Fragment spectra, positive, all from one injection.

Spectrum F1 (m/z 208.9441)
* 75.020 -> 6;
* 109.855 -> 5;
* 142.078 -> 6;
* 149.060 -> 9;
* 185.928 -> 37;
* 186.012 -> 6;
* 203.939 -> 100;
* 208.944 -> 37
Likely inorganic or metal-containing ion. (p = 0.80). RT 2.3 min.

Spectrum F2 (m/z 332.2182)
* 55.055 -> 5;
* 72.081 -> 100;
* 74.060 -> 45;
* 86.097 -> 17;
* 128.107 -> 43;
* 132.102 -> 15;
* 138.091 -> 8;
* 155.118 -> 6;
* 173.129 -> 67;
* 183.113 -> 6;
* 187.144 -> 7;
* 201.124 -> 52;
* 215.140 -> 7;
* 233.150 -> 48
Likely formula C15H29N3O5 ([M+H]+, ion C15H30N3O5+). Class: Polypeptides. (p = 1.00). RT 2.3 min.
Chance of each structure for C15H29N3O5 [M+H]+: Val-Thr-Leu, CC(C)CC(NC(=O)C(NC(=O)C(N)C(C)C)C(C)O)C(=O)O 0.16 | Val-Thr-Ile, CCC(C)C(NC(=O)C(NC(=O)C(N)C(C)C)C(C)O)C(=O)O 0.06 | none of these 0.78

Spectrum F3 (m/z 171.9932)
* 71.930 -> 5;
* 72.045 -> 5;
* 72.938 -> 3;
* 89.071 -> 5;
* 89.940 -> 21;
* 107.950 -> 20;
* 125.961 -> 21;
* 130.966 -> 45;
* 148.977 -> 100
Likely inorganic or metal-containing ion. (p = 0.80). RT 2.4 min.

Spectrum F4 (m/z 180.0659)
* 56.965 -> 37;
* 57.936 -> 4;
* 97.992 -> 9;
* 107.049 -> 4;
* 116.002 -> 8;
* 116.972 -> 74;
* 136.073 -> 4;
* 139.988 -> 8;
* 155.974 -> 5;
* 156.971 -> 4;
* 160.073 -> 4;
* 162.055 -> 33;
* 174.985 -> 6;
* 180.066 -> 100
Ion formula C9H10NO3+; adduct and structure open. This scan alone may not settle the call. RT 2.6 min.

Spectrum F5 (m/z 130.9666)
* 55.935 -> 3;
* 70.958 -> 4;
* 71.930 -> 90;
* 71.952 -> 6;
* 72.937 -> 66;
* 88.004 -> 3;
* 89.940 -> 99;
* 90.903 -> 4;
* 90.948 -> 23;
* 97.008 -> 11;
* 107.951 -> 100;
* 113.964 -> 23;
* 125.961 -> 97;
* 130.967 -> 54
Likely inorganic or metal-containing ion. (p = 0.80). RT 2.6 min.

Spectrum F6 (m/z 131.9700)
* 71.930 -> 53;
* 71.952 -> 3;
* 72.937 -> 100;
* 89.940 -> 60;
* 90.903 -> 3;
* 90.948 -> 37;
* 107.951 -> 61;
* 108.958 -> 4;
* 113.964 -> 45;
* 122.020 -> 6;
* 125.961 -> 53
Likely inorganic or metal-containing ion. (p = 0.80). RT 2.6 min.

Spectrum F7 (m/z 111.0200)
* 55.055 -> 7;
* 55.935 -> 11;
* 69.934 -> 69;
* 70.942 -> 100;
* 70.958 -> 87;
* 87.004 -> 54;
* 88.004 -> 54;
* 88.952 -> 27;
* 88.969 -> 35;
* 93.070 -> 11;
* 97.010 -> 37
Likely inorganic or metal-containing ion. This scan alone may not settle the call. (p = 0.78). RT 2.6 min.

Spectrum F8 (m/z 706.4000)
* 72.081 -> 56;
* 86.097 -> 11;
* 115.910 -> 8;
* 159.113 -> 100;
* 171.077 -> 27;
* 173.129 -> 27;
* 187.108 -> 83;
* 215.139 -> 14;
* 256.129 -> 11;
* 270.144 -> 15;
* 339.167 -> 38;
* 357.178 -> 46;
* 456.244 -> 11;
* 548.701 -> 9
Best ion formula, uncertain: C30H56N7O12+. This scan alone may not settle the call. (p = 0.73). RT 2.6 min.
Chance of each structure for C30H55N7O12 [M+H]+: CC(C)CC(NC(=O)C(NC(=O)C(CO)NC(=O)C(NC(=O)C(NC(=O)C(N)CO)C(C)C)C(C)O)C(C)C)C(=O)NC(C(=O)O)C(C)O (in silico) 0.11 | none of these 0.89

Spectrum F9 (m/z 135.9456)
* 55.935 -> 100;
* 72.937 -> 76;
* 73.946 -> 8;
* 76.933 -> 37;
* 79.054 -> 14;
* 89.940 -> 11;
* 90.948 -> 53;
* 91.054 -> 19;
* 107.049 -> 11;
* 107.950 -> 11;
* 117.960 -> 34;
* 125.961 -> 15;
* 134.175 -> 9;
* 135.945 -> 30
Likely inorganic or metal-containing ion. (p = 0.80). RT 2.7 min.

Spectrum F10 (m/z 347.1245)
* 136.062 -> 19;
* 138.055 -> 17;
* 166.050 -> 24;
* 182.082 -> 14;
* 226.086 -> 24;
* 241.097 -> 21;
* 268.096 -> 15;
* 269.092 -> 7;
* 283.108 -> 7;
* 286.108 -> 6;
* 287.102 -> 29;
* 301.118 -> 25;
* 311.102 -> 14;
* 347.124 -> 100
Likely formula C17H18N2O6 ([M+H]+, ion C17H19N2O6+). (p = 0.78). RT 2.7 min.

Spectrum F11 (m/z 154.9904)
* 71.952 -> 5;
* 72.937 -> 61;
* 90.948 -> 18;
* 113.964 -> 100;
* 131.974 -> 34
Likely inorganic or metal-containing ion. (p = 0.80). RT 2.7 min.

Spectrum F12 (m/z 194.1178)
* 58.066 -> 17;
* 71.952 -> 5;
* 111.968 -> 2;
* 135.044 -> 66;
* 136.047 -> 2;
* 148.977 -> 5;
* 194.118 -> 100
[M]+ of C11H16NO2; best candidate, uncertain: (4-carboxyphenyl)methyl-trimethylazanium, C[N+](C)(C)Cc1ccc(C(=O)O)cc1. (p = 0.57). RT 2.7 min.
Chance of each structure for C11H16NO2 [M]+: (4-carboxyphenyl)methyl-trimethylazanium, C[N+](C)(C)Cc1ccc(C(=O)O)cc1 0.57 | (3-carboxyphenyl)methyl-trimethylazanium, C[N+](C)(C)Cc1cccc(C(=O)O)c1 0.06 | none of these 0.37

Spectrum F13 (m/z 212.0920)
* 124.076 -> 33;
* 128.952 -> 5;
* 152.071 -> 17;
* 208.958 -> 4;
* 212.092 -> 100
Likely formula C10H13NO4 ([M+H]+, ion C10H14NO4+). (p = 0.80). RT 2.7 min.
Chance of each structure for C10H13NO4 [M+H]+: Farinomalein, CC(C)C1=CC(=O)N(CCC(=O)O)C1=O 0.10 | C=NC12C=CC(O)(C(C)OC(C)=O)C1O2 (in silico) 0.06 | none of these 0.84

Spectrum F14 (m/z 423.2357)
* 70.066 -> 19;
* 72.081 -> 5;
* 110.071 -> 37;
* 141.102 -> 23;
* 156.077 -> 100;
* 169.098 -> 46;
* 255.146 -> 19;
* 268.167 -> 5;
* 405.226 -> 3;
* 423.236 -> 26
Likely formula C19H30N6O5 ([M+H]+, ion C19H31N6O5+). Class: Polypeptides. (p = 0.87). RT 2.8 min.
Chance of each structure for C19H30N6O5 [M+H]+: CC(NC(=O)C1CCCN1)C(=O)NC(C(=O)NC(Cc1cnc[nH]1)C(=O)O)C(C)C (in silico) 0.13 | CC(N)C(=O)N1CCCC1C(=O)NC(C(=O)NC(Cc1cnc[nH]1)C(=O)O)C(C)C (in silico) 0.08 | none of these 0.79

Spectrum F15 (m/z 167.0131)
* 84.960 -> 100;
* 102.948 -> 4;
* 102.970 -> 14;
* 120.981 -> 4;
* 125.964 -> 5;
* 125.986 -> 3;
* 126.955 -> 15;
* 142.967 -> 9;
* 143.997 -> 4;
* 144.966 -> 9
Likely inorganic or metal-containing ion. (p = 0.80). RT 2.9 min.

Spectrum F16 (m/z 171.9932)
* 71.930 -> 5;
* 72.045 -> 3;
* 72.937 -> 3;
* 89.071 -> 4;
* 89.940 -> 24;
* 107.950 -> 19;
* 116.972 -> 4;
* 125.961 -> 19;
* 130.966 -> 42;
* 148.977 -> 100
Likely inorganic or metal-containing ion. (p = 0.80). RT 2.9 min.

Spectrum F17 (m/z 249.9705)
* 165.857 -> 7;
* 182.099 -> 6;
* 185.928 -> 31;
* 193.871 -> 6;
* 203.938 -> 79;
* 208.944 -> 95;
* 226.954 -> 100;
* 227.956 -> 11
Likely inorganic or metal-containing ion. (p = 0.80). RT 2.9 min.

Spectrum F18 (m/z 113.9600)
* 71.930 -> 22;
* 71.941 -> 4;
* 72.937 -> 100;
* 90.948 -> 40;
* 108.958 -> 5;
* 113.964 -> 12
Likely inorganic or metal-containing ion. (p = 0.80). RT 3.1 min.

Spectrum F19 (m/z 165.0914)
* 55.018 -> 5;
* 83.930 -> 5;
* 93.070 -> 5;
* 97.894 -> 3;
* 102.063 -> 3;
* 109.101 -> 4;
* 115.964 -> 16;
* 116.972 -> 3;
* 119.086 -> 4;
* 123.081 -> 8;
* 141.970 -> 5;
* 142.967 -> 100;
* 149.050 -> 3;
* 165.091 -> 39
Ion formula C10H13O2+; adduct and structure open. May be an in-source fragment. Much of the strong signal is not assigned to this ion. RT 3.1 min.

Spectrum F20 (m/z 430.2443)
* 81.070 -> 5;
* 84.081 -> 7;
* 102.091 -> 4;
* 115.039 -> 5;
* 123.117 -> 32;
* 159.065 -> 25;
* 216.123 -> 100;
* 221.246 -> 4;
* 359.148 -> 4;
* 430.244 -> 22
[M+H]+ of C21H35NO8, probably COC(=O)CCC(=O)OCCN1C(C)(C)CC(OC(=O)CCC(=O)OC)CC1(C)C. Class: Carboxylic acids and derivatives. (p = 0.77). RT 3.1 min.
Chance of each structure for C21H35NO8 [M+H]+: COC(=O)CCC(=O)OCCN1C(C)(C)CC(OC(=O)CCC(=O)OC)CC1(C)C 0.77 | none of these 0.23

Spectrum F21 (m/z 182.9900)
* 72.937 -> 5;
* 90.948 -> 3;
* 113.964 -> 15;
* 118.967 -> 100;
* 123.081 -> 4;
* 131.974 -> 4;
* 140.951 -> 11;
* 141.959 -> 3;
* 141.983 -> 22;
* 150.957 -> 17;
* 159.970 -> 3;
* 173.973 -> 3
Likely inorganic or metal-containing ion. (p = 0.80). RT 3.1 min.

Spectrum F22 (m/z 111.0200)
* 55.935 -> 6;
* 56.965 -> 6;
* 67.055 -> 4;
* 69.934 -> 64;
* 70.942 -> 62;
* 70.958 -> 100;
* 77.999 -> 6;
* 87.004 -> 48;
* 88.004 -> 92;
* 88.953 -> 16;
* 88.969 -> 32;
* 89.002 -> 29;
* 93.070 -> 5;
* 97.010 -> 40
Likely inorganic or metal-containing ion. This scan alone may not settle the call. (p = 0.78). RT 3.1 min.

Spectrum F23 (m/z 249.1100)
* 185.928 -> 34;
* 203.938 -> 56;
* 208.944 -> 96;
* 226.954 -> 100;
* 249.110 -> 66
Likely inorganic or metal-containing ion. (p = 0.80). RT 3.1 min.

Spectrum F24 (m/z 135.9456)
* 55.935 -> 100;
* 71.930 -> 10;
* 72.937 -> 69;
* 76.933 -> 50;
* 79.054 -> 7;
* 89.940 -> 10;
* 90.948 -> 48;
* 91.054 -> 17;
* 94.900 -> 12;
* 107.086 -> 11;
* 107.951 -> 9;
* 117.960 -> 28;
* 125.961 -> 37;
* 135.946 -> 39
Likely inorganic or metal-containing ion. (p = 0.80). RT 3.2 min.

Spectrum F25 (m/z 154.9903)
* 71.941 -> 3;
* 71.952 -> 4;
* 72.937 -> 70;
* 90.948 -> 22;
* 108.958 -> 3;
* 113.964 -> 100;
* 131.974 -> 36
Likely inorganic or metal-containing ion. (p = 0.80). RT 3.2 min.

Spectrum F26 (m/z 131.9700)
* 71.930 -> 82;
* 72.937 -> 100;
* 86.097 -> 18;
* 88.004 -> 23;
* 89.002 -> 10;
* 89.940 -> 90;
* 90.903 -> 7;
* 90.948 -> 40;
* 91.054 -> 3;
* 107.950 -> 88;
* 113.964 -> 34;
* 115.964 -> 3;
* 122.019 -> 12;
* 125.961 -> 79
Likely inorganic or metal-containing ion. (p = 0.80). RT 3.2 min.

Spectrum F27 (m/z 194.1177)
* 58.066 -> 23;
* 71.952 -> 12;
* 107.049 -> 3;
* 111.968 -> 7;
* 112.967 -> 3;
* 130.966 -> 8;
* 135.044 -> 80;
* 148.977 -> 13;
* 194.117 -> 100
[M]+ of C11H16NO2; best candidate, uncertain: (4-carboxyphenyl)methyl-trimethylazanium, C[N+](C)(C)Cc1ccc(C(=O)O)cc1. (p = 0.53). RT 3.2 min.
Chance of each structure for C11H16NO2 [M]+: (4-carboxyphenyl)methyl-trimethylazanium, C[N+](C)(C)Cc1ccc(C(=O)O)cc1 0.53 | none of these 0.47

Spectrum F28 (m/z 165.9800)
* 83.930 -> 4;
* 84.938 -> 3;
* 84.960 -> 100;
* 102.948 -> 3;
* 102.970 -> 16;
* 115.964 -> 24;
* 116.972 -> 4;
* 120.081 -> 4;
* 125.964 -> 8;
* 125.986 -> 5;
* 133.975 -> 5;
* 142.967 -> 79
Likely inorganic or metal-containing ion. (p = 0.80). RT 3.3 min.

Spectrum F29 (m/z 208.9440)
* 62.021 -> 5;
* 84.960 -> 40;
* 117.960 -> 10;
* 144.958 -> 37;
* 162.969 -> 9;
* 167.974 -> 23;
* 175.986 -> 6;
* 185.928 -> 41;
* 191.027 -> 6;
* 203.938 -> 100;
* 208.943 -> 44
Likely inorganic or metal-containing ion. (p = 0.80). RT 3.3 min.

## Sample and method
Source: Mus musculus
Acquired on: Q Exactive
This injection: method: C18 reverse phase, positive ESI, Q Exactive; extract: methanol-water (1:1); sex: female; material: adrenal gland
Data set: ABX 3D Mouse Plates 17-21
Tags: Antibiotics, mouse models
Accession: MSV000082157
